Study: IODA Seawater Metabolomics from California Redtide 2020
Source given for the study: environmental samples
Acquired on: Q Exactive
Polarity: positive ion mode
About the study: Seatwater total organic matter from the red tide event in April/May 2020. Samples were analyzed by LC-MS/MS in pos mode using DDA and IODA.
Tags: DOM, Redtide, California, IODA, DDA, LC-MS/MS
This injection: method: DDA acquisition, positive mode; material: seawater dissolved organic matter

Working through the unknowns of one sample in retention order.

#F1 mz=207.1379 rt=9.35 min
189.0911	100
207.1380	96	C13H19O2+ (precursor)
149.0961	93	C10H13O+ (loss of C3H6O)
147.1169	85	C11H15+ (loss of C2H4O2)
149.1325	81	C11H17+ (loss of C2H2O2)
133.1013	69
119.0858	69	C9H11+ (loss of C4H8O2)
107.0859	65	C8H11+ (loss of C5H8O2)
85.0290	57	C4H5O2+ (loss of C9H14)
105.0703	57	C8H9+ (loss of C5H10O2)
109.0651	50	C7H9O+ (loss of C6H10O)
147.0805	48	C10H11O+ (loss of C3H8O)
123.1170	43	C9H15+ (loss of C4H4O2)
85.0654	43	C5H9O+ (loss of C8H10O)
189.1273	34	C13H17O+ (loss of H2O)
91.0547	33	C7H7+ (loss of C6H12O2)
121.1014	33
123.0807	29
161.1326	28	C12H17+ (loss of CH2O2)
151.0390	28
93.0704	27	C7H9+ (loss of C6H10O2)
161.0962	27	C11H13O+ (loss of C2H6O)
What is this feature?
Composition C13H19O2+; not identified further. Estimated probability 1.00.

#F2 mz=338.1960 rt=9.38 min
122.0603	100	C7H8NO+
274.1439	63	C16H20NO3+ (loss of C2H8O2)
232.1333	47	C14H18NO2+ (loss of C4H10O3)
136.0758	34	C8H10NO+
143.1068	34	C8H15O2+ (loss of C10H13NO3)
320.2255	30
94.0657	21	C6H8N+
124.0066	20
190.0863	13	C11H12NO2+ (loss of C7H16O3)
338.1951	13	C18H28NO5+ (precursor)
93.0705	12	C7H9+
135.0806	11
185.1174	9	C10H17O3+ (loss of C8H11NO2)
95.0861	9	C7H11+
121.0651	9	C8H9O+
81.0705	9	C6H9+
256.1331	9	C16H18NO2+ (loss of C2H10O3)
218.1181	7	C13H16NO2+ (loss of C5H12O3)
153.0911	7	C9H13O2+ (loss of C9H15NO3)
99.0446	7	C5H7O2+
109.1016	6	C8H13+
91.0549	5	C7H7+
Which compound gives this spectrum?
Likely formula C18H27NO5 ([M+H]+, ion C18H28NO5+). Estimated probability 0.79.

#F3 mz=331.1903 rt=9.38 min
98.9847	100
331.1907	69	C20H27O4+ (precursor)
93.0704	24	C7H9+
119.0858	23	C9H11+
81.0705	22	C6H9+
131.0858	22
107.0859	21	C8H11+
95.0860	21	C7H11+
105.0703	21	C8H9+
313.1804	21	C20H25O3+ (loss of H2O)
91.0548	18	C7H7+
109.0652	18	C7H9O+
145.1013	17
133.1014	17
79.0548	17	C6H7+
121.1014	16
157.1012	15	C12H13+ (loss of C8H14O4)
135.0806	15
143.0856	15	C11H11+ (loss of C9H16O4)
109.1016	15	C8H13+
149.0961	14	C10H13O+ (loss of C10H14O3)
159.1171	14	C12H15+ (loss of C8H12O4)
What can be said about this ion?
Composition C20H27O4+; not identified further. Estimated probability 1.00.

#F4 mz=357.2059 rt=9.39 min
240.2322	100
295.1906	50
109.1016	23	C8H13+
95.0861	18	C7H11+
93.0704	17	C7H9+
131.0857	16
105.0703	16	C8H9+
81.0705	16	C6H9+
357.2057	16	C22H29O4+ (precursor)
107.0860	15	C8H11+
91.0548	15	C7H7+
79.0549	14	C6H7+
119.0858	13	C9H11+
117.0702	13	C9H9+
133.1013	12
145.1012	12
121.1014	11
143.0857	11	C11H11+
109.0652	11	C7H9O+
157.1012	11	C12H13+
129.0700	10	C10H9+
95.0497	10	C6H7O+
Identity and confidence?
Composition C22H29O4+; not identified further. Estimated probability 1.00.

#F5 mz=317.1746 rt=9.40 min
299.2013	100
317.1738	84	C19H25O4+ (precursor)
81.0705	75	C6H9+
95.0860	67	C7H11+
107.0495	66	C7H7O+
107.0859	51	C8H11+
119.0858	50	C9H11+ (loss of C10H14O4)
93.0704	50	C7H9+
105.0703	49	C8H9+
135.0806	45
102.0554	45
123.1170	44	C9H15+ (loss of C10H10O4)
133.1013	44
145.1012	43
79.0549	42	C6H7+
159.1169	41	C12H15+ (loss of C7H10O4)
229.1225	40	C15H17O2+ (loss of C4H8O2)
131.0857	40
285.1490	39	C18H21O3+ (loss of CH4O)
91.0547	38	C7H7+
121.1014	37
109.1015	37	C8H13+
Identity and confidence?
Composition C19H25O4+; not identified further. Estimated probability 1.00.

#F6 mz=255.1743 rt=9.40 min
237.1849	100
255.1745	97	C18H23O+ (precursor)
121.1014	73
109.1016	63	C8H13+ (loss of C10H10O)
191.1795	63
133.0650	61	C9H9O+ (loss of C9H14)
107.0859	57	C8H11+ (loss of C10H12O)
177.1276	49	C12H17O+ (loss of C6H6)
95.0861	49	C7H11+ (loss of C11H12O)
219.1744	45
135.1169	44	C10H15+ (loss of C8H8O)
137.0962	38	C9H13O+ (loss of C9H10)
223.1328	37
93.0704	35	C7H9+ (loss of C11H14O)
214.1260	35
205.1224	34
159.1169	31	C12H15+ (loss of C6H8O)
81.0706	30	C6H9+ (loss of C12H14O)
133.1013	30
153.1275	29	C10H17O+ (loss of C8H6)
161.1325	29	C12H17+ (loss of C6H6O)
119.0857	29	C9H11+ (loss of C9H12O)
What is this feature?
Best ion formula, uncertain: C18H23O+. Estimated probability 0.89.

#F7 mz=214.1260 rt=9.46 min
102.0013	100	C3H4NOS+ (loss of C8H16)
214.1261	47	C11H20NOS+ (precursor)
What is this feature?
Likely Octhilinone, CCCCCCCCn1sccc1=O or a close isomer (C11H19NOS, [M+H]+). Estimated probability 0.79.
Possible structures for C11H19NOS [M+H]+ (probability): Octhilinone, CCCCCCCCn1sccc1=O 0.49; not listed 0.51

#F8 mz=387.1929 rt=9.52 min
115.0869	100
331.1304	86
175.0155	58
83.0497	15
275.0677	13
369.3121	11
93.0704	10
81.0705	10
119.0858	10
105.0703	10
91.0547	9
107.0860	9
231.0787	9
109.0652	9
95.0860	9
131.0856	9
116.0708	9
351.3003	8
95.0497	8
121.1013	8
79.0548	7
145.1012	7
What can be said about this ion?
Neutral losses: C4H8 to 331.1304. Small ions: 119.0858 C9H11+, 116.0708 C5H10NO2+, 115.0869 C5H11N2O+, 109.0652 C7H9O+, 107.0860 C8H11+, 105.0703 C8H9+, 95.0860 C7H11+, 95.0497 C6H7O+, 93.0704 C7H9+, 91.0547 C7H7+, 83.0497 C5H7O+, 81.0705 C6H9+, 79.0548 C6H7+.

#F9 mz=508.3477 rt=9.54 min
239.1488	100	C10H23O6+
89.0602	83	C4H9O2+
133.0860	74
171.0652	60	C8H11O4+
279.1953	51	C17H27O3+
99.0445	39	C5H7O2+
297.2059	34
235.1692	30	C15H23O2+
473.3110	23	C25H45O8+ (loss of H2O + NH3)
83.0497	10	C5H7O+
177.1124	10	C8H17O4+
125.0599	10	C7H9O2+
217.1586	8	C15H21O+
87.0446	8	C4H7O2+
104.1073	7
207.1745	6	C14H23O+
175.1482	5	C13H19+
123.0807	5
95.0860	5	C7H11+
193.1587	5	C13H21O+
109.1016	5	C8H13+
189.1638	5	C14H21+
What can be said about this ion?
Likely formula C25H46O9 ([M+NH4]+, ion C25H50NO9+). Estimated probability 0.78.

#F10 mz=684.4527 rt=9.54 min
89.0603	100	C4H9O2+
133.0860	68
171.0652	44	C8H11O4+
279.1954	33	C17H27O3+
415.2537	26	C18H39O10+
99.0445	24	C5H7O2+
297.2057	20	C17H29O4+
177.1122	17	C8H17O4+
235.1692	17	C15H23O2+
125.0599	12	C7H9O2+
87.0446	10	C4H7O2+
649.4154	7	C33H61O12+ (loss of H2O + NH3)
251.2008	5	C16H27O2+
323.2214	5	C19H31O4+
217.1588	4	C15H21O+
153.0545	4
181.1224	3
95.0861	3
175.1479	3
109.1016	3
221.1378	3
123.0806	3
Which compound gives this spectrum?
Best ion formula, uncertain: C33H66NO13+. Estimated probability 0.67.

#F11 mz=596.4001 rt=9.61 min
89.0603	100	C4H9O2+
133.0860	82
279.1954	52	C17H27O3+
327.2013	51	C14H31O8+
171.0652	51	C8H11O4+
297.2058	31	C17H29O4+
99.0445	31	C5H7O2+
235.1692	24	C15H23O2+
561.3640	21	C29H53O10+ (loss of H2O + NH3)
177.1123	17	C8H17O4+
125.0599	13	C7H9O2+
87.0446	7	C4H7O2+
217.1590	7	C15H21O+
251.2003	6	C16H27O2+
323.2214	6	C19H31O4+
95.0860	5	C7H11+
153.0547	5	C8H9O3+
123.0806	5
341.2322	5
207.1744	5	C14H23O+
283.1747	4	C12H27O7+
193.1590	4	C13H21O+
What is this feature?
Likely formula C29H54O11 ([M+NH4]+, ion C29H58NO11+). Estimated probability 0.82.

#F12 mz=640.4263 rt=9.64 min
89.0603	100	C4H9O2+
133.0861	73
279.1955	52	C17H27O3+
171.0653	42	C8H11O4+
371.2276	32	C16H35O9+
99.0446	29	C5H7O2+
297.2060	27	C17H29O4+
235.1693	20	C15H23O2+
605.3905	19	C31H57O11+ (loss of H2O + NH3)
177.1122	18	C8H17O4+
125.0600	12	C7H9O2+
87.0447	10	C4H7O2+
251.2007	6	C16H27O2+
95.0861	6	C7H11+
323.2218	5	C19H31O4+
217.1590	5	C15H21O+
193.1590	5	C13H21O+
109.1016	4	C8H13+
123.0807	4
175.1482	4	C13H19+
119.0860	4	C9H11+
153.0548	4	C8H9O3+
Identity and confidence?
Likely formula C31H58O12 ([M+NH4]+, ion C31H62NO12+). Estimated probability 0.82.

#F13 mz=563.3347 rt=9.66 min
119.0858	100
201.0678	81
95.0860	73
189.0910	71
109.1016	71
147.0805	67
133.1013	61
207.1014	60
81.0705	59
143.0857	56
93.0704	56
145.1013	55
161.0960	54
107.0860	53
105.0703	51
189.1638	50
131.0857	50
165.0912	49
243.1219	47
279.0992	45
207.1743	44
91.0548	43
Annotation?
Small ions: 165.0912 C10H13O2+, 143.0857 C11H11+, 119.0858 C9H11+, 109.1016 C8H13+, 107.0860 C8H11+, 105.0703 C8H9+, 95.0860 C7H11+, 93.0704 C7H9+, 91.0548 C7H7+. Formula candidates: C28H52O9P+ (score 0.17, explains 91%).

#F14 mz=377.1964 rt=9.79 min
303.1591	100	C18H23O4+ (loss of C3H6O2)
345.1696	83	C20H25O5+ (loss of CH4O)
377.1935	23	C21H29O6+ (precursor)
123.0807	22
109.0651	18	C7H9O+
93.0704	18	C7H9+
261.1487	18	C16H21O3+ (loss of C5H8O3)
81.0705	17	C6H9+
107.0859	17	C8H11+
119.0857	16	C9H11+
105.0702	15	C8H9+
83.0861	15	C6H11+
191.0704	15	C11H11O3+ (loss of C10H18O3)
95.0860	15	C7H11+
145.1012	14
91.0547	14	C7H7+
131.0857	14
149.0598	13	C9H9O2+
245.1170	13	C15H17O3+ (loss of C6H12O3)
133.1013	13
79.0549	12	C6H7+
121.1014	11
Best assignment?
Likely formula C21H28O6 ([M+H]+, ion C21H29O6+). Estimated probability 0.84.

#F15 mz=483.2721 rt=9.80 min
311.2581	100	C19H35O3+ (loss of C3H9O6P)
155.0105	12	C3H8O5P+
95.0860	12	C7H11+
81.0705	12	C6H9+
121.1014	8
83.0861	7	C6H11+
98.9847	7	H4O4P+
93.0704	7	C7H9+
135.1170	7	C10H15+
97.1017	6	C7H13+
447.2498	6	C22H40O7P+ (loss of 2 H2O)
184.0734	6
107.0859	5	C8H11+
109.1015	5	C8H13+
439.3036	5
79.0549	5	C6H7+
237.2209	4
123.1170	3
105.0702	3
119.0859	3
109.0652	3
149.1326	3
Identity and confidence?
Likely formula C22H43O9P ([M+H]+, ion C22H44O9P+). Likely class: Glycerophospholipids. Estimated probability 0.97.
